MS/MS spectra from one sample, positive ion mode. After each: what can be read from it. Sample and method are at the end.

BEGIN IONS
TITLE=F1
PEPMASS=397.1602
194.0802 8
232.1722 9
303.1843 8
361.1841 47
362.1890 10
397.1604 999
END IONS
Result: Precursor loses HCl to 361.1841, C8H13NO5 to 194.0802. tR 221 s.

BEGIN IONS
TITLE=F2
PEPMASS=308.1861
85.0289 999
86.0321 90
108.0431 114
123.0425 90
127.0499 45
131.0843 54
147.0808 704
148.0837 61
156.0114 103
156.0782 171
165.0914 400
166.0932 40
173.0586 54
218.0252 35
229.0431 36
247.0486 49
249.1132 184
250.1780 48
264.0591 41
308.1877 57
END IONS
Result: Tentative composition C17H26NO4+. This spectrum alone may not be enough to confirm it. tR 267 s.
Fragment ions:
  m/z 85.0289 C4H5O2+
  m/z 147.0808 C10H11O+
  m/z 165.0914 C10H13O2+
  m/z 249.1132 C14H17O4+ (C3H9N lost)
  m/z 308.1877 C17H26NO4+ (precursor)

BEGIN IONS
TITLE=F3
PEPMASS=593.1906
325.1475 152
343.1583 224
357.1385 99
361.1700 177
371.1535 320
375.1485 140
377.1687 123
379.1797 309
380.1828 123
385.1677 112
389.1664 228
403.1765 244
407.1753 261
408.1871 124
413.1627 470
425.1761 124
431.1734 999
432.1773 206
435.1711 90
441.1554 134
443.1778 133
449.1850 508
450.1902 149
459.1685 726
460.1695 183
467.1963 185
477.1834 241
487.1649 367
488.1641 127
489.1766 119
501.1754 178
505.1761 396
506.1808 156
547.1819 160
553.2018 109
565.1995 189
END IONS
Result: Ranked ion formulas (unconfirmed): C32H30N2NaO8+ (score 0.43, explains 92%). tR 357 s.

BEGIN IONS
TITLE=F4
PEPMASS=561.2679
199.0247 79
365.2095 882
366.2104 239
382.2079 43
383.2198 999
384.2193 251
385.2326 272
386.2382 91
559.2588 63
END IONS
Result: Tentative composition C28H42NaO10+. tR 369 s.
Fragment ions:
  m/z 199.0247 C8H7O6+
  m/z 365.2095 C22H30NaO3+
  m/z 383.2198 C22H32NaO4+

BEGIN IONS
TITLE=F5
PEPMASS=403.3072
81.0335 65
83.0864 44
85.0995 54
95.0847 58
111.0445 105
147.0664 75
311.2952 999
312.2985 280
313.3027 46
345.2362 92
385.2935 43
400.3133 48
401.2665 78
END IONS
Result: Ranked ion formulas (unconfirmed): C23H39N4O2+ (score 0.56, explains 43%); C22H43O6+ (score 0.21, explains 37%). Top candidate: [M+H]+ of C23H38N4O2. Assuming C23H39N4O2+: fragment formulas: 147.0664 C7H7N4+, 111.0445 C6H7O2+, 95.0847 C7H11+, 83.0864 C6H11+, 81.0335 C5H5O+. tR 495 s.

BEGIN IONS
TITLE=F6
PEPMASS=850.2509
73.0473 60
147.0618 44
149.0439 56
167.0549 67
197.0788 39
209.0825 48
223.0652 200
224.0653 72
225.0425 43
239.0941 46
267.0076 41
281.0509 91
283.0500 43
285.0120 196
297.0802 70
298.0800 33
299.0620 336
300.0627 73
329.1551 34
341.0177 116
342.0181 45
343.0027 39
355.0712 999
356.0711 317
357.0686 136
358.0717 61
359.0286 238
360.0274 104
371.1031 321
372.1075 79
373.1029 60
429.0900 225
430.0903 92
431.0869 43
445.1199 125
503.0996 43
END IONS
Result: Reads as siloxane background ion. tR 661 s.

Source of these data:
Organism or sample type: Homo sapiens
MS platform: maXis
Preparation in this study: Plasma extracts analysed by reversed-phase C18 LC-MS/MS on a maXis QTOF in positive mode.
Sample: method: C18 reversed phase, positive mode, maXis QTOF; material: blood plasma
Data set: ONR - Human-Plasma - QTOF
Tags: human, plasma
Repository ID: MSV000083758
